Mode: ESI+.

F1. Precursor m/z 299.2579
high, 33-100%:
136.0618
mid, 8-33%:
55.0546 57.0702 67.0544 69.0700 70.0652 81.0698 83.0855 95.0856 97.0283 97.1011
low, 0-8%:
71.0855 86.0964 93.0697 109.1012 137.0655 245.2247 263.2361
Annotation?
Low-mass fragments fit 109.1012 C8H13+, 97.1011 C7H13+, 97.0283 C5H5O2+, 95.0856 C7H11+, 86.0964 C5H12N+, 83.0855 C6H11+, 81.0698 C6H9+, 71.0855 C5H11+, 70.0652 C4H8N+, 69.0700 C5H9+, 67.0544 C5H7+, 57.0702 C4H9+, 55.0546 C4H7+. Retention 1.0 min.

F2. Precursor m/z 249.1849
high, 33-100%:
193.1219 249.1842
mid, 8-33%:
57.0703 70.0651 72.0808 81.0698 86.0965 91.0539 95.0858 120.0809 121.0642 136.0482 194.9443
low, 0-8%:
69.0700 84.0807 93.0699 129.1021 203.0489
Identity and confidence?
Precursor loses C4H8 to 193.1219. Low-mass fragments fit 95.0858 C7H11+, 93.0699 C7H9+, 91.0539 C7H7+, 86.0965 C5H12N+, 84.0807 C5H10N+, 81.0698 C6H9+, 72.0808 C4H10N+, 70.0651 C4H8N+, 69.0700 C5H9+, 57.0703 C4H9+. Commonly read as 91.0539 (benzyl or tropylium), 86.0965 (leucine or isoleucine immonium), 84.0807 (lysine or pipecolate immonium), though other structures fit. Retention 1.9 min.

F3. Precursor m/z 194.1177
high, 33-100%:
120.0808 [C8H10N+ (C3H6O2 lost)] 135.0441 [C8H7O2+ (C3H9N lost)] 158.0271 194.1173 [C11H16NO2+ precursor]
mid, 8-33%:
58.0654 [C3H8N+] 84.0807 [C5H10N+] 100.0215 105.0699 [C8H9+ (C3H7NO2 lost)] 107.0491 [C7H7O+ (C4H9NO lost)] 112.0215 121.0647 [C8H9O+ (C3H7NO lost)] 130.0321 146.0271 148.0757 [C9H10NO+ (C2H6O lost)] 148.1120 [C10H14N+ (CH2O2 lost)] 170.9140 177.0116 188.9246
What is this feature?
Ion C11H16NO2+, likely [M+H]+ of C11H15NO2; structure open. Confidence 0.79. Retention 0.7 min.

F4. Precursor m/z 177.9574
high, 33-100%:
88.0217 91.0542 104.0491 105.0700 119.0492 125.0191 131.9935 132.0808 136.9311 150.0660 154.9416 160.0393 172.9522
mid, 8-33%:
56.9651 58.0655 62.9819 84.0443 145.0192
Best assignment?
Unknown. Retention 0.6 min.

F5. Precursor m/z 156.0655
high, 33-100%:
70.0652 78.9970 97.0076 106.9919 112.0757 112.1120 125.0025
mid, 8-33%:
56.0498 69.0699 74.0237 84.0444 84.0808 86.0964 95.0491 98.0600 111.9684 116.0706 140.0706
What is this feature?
Ion formula C7H10NO3+; adduct and structure open. This ion alone may not settle the call. Some main peaks are unassigned, so the spectrum may be mixed. Retention 0.9 min.

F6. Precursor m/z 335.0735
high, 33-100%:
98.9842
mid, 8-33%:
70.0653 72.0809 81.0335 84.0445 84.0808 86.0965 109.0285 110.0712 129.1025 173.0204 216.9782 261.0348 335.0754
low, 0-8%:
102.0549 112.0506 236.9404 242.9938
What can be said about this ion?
Precursor loses C6H10O5 to 173.0204. Low-mass fragments fit 129.1025 C6H13N2O+, 110.0712 C5H8N3+, 109.0285 C6H5O2+, 86.0965 C5H12N+, 84.0808 C5H10N+, 84.0445 C4H6NO+, 81.0335 C5H5O+, 72.0809 C4H10N+, 70.0653 C4H8N+. Commonly read as 84.0808 (lysine or pipecolate immonium), though other structures fit. Retention 0.7 min.

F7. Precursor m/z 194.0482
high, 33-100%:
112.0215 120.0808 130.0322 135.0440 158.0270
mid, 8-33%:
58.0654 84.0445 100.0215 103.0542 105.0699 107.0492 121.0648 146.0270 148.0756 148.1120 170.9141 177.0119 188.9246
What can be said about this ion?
Ion formula C6H12NO4S+; adduct and structure open. This ion alone may not settle the call. Retention 0.7 min.

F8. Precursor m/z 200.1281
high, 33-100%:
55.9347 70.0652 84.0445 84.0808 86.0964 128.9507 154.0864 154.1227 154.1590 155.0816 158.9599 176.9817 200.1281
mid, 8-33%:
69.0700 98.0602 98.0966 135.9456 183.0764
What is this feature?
Best ion formula, uncertain: C10H18NO3+. This ion alone may not settle the call. Retention 1.4 min.

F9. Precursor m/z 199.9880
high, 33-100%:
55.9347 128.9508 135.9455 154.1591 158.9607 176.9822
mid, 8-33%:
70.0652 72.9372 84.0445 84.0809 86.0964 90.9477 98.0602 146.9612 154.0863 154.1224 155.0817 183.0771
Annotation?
Reads as iron adduct ion (FeC5H8N2O3+). Confidence 0.95. Retention 2.0 min.

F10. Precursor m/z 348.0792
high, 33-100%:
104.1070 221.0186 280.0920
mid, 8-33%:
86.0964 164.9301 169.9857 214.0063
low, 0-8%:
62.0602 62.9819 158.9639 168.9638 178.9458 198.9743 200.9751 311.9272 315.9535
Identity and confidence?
Low-mass fragments fit 104.1070 C5H14NO+, 86.0964 C5H12N+, 62.0602 C2H8NO+. Commonly read as 104.1070 (choline), 86.0964 (leucine or isoleucine immonium), though other structures fit. Retention 0.3 min.

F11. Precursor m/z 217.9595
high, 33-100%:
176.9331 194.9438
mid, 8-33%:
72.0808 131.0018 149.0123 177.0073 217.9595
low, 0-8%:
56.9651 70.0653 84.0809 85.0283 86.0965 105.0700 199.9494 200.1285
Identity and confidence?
Reads as salt cluster ion (C4H7NO3NaK2+). Confidence 0.97. Retention 1.6 min.

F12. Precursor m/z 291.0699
high, 33-100%:
159.0278 [C5H4N4NaO+]
mid, 8-33%:
84.0444 [C4H6NO+] 116.0708 [C5H10NO2+] 162.0762 291.0693 [C10H12N4NaO5+ precursor]
low, 0-8%:
56.0498 70.0652 [C4H8N+] 72.0807 84.0808 86.0965 130.0497 [C5H8NO3+] 272.9036
Annotation?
[M+Na]+ of C10H12N4O5, probably Inosine, O=c1nc[nH]c2c1ncn2C1OC(CO)C(O)C1O. Confidence 0.79. Retention 0.8 min.
Candidates for C10H12N4O5 [M+Na]+, with the chance of each: Inosine, O=c1nc[nH]c2c1ncn2C1OC(CO)C(O)C1O 0.79; something else 0.21

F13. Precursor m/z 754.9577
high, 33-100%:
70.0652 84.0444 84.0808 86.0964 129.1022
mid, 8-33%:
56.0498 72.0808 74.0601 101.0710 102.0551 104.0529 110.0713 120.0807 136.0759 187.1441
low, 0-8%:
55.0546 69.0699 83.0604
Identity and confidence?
Low-mass fragments fit 136.0759 C8H10NO+, 129.1022 C6H13N2O+, 120.0807 C8H10N+, 110.0713 C5H8N3+, 102.0551 C4H8NO2+, 101.0710 C4H9N2O+, 86.0964 C5H12N+, 84.0808 C5H10N+, 84.0444 C4H6NO+, 83.0604 C4H7N2+, 74.0601 C3H8NO+, 72.0808 C4H10N+, 70.0652 C4H8N+, 69.0699 C5H9+, 56.0498 C3H6N+, 55.0546 C4H7+. Commonly read as 120.0807 (phenylalanine immonium), 110.0713 (histidine immonium), 86.0964 (leucine or isoleucine immonium), though other structures fit. Retention 2.5 min.

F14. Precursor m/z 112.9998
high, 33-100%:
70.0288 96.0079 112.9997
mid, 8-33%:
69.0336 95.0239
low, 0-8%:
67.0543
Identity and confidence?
Unassigned. Retention 0.8 min.

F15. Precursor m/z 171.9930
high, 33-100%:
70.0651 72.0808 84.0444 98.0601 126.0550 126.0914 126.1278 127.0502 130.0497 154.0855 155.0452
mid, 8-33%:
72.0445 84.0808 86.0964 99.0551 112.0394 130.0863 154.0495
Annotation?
Reads as iron adduct ion (FeC4H8N2O2+). This scan alone may not settle the call. Confidence 0.85. Retention 0.2 min.

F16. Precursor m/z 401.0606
high, 33-100%:
98.9841 [H4O4P+] 155.0103 [C3H8O5P+]
mid, 8-33%:
57.0338 [C3H5O+] 70.0652 173.0211 [C3H10O6P+] 211.0367 [C6H12O6P+] 229.0473 [C6H14O7P+] 247.0574 [C6H16O8P+]
low, 0-8%:
72.0806 81.0699 86.0966 130.1570 136.9997 234.9772 [C3H9O8P2+] 291.0031 [C6H13O9P2+] 309.0131
Identity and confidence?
Tentatively bis(glycerophospho)glycerol, O=P(O)(OCC(O)CO)OCC(O)COP(=O)(O)OCC(O)CO (C9H22O13P2, [M+H]+). Confidence 0.63. Retention 1.2 min.
Candidates for C9H22O13P2 [M+H]+, with the chance of each: bis(glycerophospho)glycerol, O=P(O)(OCC(O)CO)OCC(O)COP(=O)(O)OCC(O)CO 0.63; O=P(O)(OCC(O)CO)OP(=O)(OCC(O)CO)OCC(O)CO 0.08; something else 0.29

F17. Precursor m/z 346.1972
high, 33-100%:
72.0808 [C4H10N+] 171.1491 [C9H19N2O+]
mid, 8-33%:
148.0605 [C5H10NO4+] 199.1442 [C10H19N2O2+]
low, 0-8%:
55.0545 [C4H7+] 70.0651 84.0444 [C4H6NO+] 84.0808 [C5H10N+] 86.0965 [C5H12N+] 129.1021 136.0619 180.9036 247.1296 [C10H19N2O5+ (C5H9NO lost)]
Which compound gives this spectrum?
Tentatively Val-Val-Glu, CC(C)C(N)C(=O)NC(C(=O)NC(CCC(=O)O)C(=O)O)C(C)C or a related isomer (C15H27N3O6, [M+H]+). Likely class: Polypeptides. Confidence 0.65. Retention 0.7 min.
Candidates for C15H27N3O6 [M+H]+, with the chance of each: Val-Val-Glu, CC(C)C(N)C(=O)NC(C(=O)NC(CCC(=O)O)C(=O)O)C(C)C 0.65; something else 0.35

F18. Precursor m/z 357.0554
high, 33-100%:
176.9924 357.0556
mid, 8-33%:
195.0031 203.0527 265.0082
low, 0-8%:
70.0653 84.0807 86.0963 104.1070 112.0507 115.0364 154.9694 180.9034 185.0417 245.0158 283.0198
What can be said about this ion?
Precursor loses C6H10O5 to 195.0031, C6H12O6 to 176.9924. Low-mass fragments fit 112.0507 C4H6N3O+, 84.0807 C5H10N+, 70.0653 C4H8N+. Retention 0.4 min.

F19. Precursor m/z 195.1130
high, 33-100%:
70.0652 [C4H8N+] 195.1122 [C10H15N2O2+ precursor]
mid, 8-33%:
56.9651 84.0445 [C4H6NO+] 84.0808 [C5H10N+] 86.0964 [C5H12N+] 89.0597 98.0601 [C5H8NO+ (C5H7NO lost)] 109.9585 125.0709 [C6H9N2O+ (C4H6O lost)] 131.0016 136.0475 145.0287 149.0121 177.0073 177.0541
low, 0-8%:
81.0698 [C6H9+] 93.0698 [C7H9+]
Best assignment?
Tentatively O=C1C2CCCN2C(=O)C2CCCN12 or a related isomer (C10H14N2O2, [M+H]+). Confidence 0.64. Retention 0.7 min.
Candidates for C10H14N2O2 [M+H]+, with the chance of each: O=C1C2CCCN2C(=O)C2CCCN12 0.64; something else 0.36

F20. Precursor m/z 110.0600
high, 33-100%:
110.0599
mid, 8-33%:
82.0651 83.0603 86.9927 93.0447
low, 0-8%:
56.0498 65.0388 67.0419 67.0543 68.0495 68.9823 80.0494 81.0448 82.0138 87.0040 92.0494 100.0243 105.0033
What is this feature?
Ion formula C6H8NO+; adduct and structure open. Retention 0.5 min.

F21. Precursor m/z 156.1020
high, 33-100%:
70.0652 [C4H8N+ (C4H6O2 lost)] 78.9970 97.0076 106.9919 112.0757 [C6H10NO+ (C2H4O lost)] 112.1120 [C7H14N+ (CO2 lost)] 125.0025
mid, 8-33%:
56.0498 [C3H6N+] 67.0544 [C5H7+ (C3H7NO2 lost)] 74.0237 [C2H4NO2+ (C6H10 lost)] 84.0444 [C4H6NO+ (C4H8O lost)] 84.0808 [C5H10N+ (C3H4O2 lost)] 86.0964 [C5H12N+ (C3H2O2 lost)] 98.0601 [C5H8NO+ (C3H6O lost)] 111.9683 113.0597 [C6H9O2+ (C2H5N lost)] 130.0652 140.0706 [C7H10NO2+ (CH4 lost)]
Annotation?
Ion formula C8H14NO2+; adduct and structure open. Confidence 0.97. Retention 1.1 min.
Candidates for C8H15NO3 [M+H-H2O]+, with the chance of each: CC(=O)CC(C)NC(C)C(=O)O 0.05; N-acetyl-l-leucine, CC(=O)NC(CC(C)C)C(=O)O 0.05; something else 0.90

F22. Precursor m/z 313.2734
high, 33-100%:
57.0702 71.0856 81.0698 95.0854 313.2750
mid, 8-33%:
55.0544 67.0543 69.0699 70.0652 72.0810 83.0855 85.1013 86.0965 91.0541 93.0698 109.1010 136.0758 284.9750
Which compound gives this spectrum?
Low-mass fragments fit 109.1010 C8H13+, 95.0854 C7H11+, 93.0698 C7H9+, 91.0541 C7H7+, 86.0965 C5H12N+, 85.1013 C6H13+, 83.0855 C6H11+, 81.0698 C6H9+, 72.0810 C4H10N+, 71.0856 C5H11+, 70.0652 C4H8N+, 69.0699 C5H9+, 67.0543 C5H7+, 57.0702 C4H9+, 55.0544 C4H7+. Commonly read as 91.0541 (benzyl or tropylium), 86.0965 (leucine or isoleucine immonium), 70.0652 (proline immonium), though other structures fit. Retention 1.3 min.

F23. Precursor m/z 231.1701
high, 33-100%:
72.0808 [C4H10N+] 86.0964 [C5H12N+]
mid, 8-33%:
69.0701 [C5H9+] 231.1704 [C11H23N2O3+ precursor]
low, 0-8%:
55.0546 [C4H7+] 55.9348 70.0652 [C4H8N+] 84.0808 [C5H10N+] 91.0541 118.0862 128.9507 132.1020 174.9848 213.0009
Annotation?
Tentatively H-Ile-Val-OH, CCC(C)C(N)C(=O)NC(C(=O)O)C(C)C or a related isomer (C11H22N2O3, [M+H]+). Likely class: Carboxylic acids and derivatives. Confidence 0.50. Retention 1.3 min.
Candidates for C11H22N2O3 [M+H]+, with the chance of each: H-Ile-Val-OH, CCC(C)C(N)C(=O)NC(C(=O)O)C(C)C 0.50; Leucylvaline, CC(C)CC(N)C(=O)NC(C(=O)O)C(C)C 0.06; something else 0.44

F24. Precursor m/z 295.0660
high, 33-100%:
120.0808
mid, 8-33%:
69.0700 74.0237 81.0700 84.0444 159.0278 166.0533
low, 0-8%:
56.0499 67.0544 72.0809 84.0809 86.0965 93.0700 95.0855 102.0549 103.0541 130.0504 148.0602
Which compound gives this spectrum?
Low-mass fragments fit 130.0504 C5H8NO3+, 86.0965 C5H12N+, 84.0809 C5H10N+, 84.0444 C4H6NO+, 81.0700 C6H9+, 74.0237 C2H4NO2+, 69.0700 C5H9+, 67.0544 C5H7+, 56.0499 C3H6N+. Retention 0.7 min.

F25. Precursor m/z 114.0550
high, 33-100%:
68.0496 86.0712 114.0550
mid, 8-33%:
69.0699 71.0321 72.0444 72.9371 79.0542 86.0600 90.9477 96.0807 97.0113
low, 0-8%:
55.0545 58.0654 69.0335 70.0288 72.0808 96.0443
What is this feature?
Ion C5H8NO2+, likely [M+H]+ of C5H7NO2; structure open. Retention 0.6 min.

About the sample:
Sample origin: Mus musculus
MS platform: Q Exactive
Setting: ileum
Health: Chagas disease
Time: 12 days post infection
Treatment: Trypanosoma cruzi infection
Distance from anus: 10 cm
Method: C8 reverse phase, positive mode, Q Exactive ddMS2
Material: small intestine tissue
Data set: Mice GIMap Small-Intestine Positive
MassIVE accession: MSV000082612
